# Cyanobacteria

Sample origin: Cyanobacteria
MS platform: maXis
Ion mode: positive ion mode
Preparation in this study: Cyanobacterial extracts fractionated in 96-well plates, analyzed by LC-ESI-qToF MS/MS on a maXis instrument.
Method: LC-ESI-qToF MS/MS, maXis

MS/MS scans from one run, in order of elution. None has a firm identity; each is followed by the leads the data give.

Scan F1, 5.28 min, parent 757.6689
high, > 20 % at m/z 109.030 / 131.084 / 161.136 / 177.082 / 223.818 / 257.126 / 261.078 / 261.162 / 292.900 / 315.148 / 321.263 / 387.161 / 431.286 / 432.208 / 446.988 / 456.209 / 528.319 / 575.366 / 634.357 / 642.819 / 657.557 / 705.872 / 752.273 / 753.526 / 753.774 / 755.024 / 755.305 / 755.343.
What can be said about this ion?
Best ion formula, uncertain: C49H89O5+.

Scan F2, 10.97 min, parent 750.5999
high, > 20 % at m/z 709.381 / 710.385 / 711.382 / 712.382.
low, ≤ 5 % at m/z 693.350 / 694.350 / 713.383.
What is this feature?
Best ion formula, uncertain: C41H82NO10+. What was isolated is the M+2 isotope of that ion.

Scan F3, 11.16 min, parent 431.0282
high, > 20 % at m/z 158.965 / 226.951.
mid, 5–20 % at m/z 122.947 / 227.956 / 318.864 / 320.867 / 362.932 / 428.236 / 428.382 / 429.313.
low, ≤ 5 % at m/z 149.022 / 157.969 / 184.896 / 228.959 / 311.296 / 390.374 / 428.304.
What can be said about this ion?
Reads as inorganic or metal-containing ion.

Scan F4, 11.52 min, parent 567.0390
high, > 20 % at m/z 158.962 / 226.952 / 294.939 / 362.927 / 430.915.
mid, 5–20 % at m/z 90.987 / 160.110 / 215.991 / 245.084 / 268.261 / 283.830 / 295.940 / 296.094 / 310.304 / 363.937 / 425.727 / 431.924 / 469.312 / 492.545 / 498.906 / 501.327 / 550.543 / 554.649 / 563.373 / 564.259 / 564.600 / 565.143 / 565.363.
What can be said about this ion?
Reads as inorganic or metal-containing ion.

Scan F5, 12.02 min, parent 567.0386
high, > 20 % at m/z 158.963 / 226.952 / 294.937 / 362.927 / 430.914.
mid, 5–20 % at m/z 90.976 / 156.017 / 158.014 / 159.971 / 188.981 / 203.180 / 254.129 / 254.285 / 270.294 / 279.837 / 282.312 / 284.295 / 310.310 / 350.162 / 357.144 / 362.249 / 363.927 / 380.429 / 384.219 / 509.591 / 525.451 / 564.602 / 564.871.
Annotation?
Reads as inorganic or metal-containing ion.

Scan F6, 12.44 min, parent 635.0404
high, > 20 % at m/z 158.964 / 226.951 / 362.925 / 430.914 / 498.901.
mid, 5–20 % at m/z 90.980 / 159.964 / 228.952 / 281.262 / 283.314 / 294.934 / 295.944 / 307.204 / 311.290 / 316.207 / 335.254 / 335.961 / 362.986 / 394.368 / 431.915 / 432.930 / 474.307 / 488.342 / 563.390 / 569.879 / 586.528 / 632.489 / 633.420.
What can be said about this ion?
Reads as inorganic or metal-containing ion.
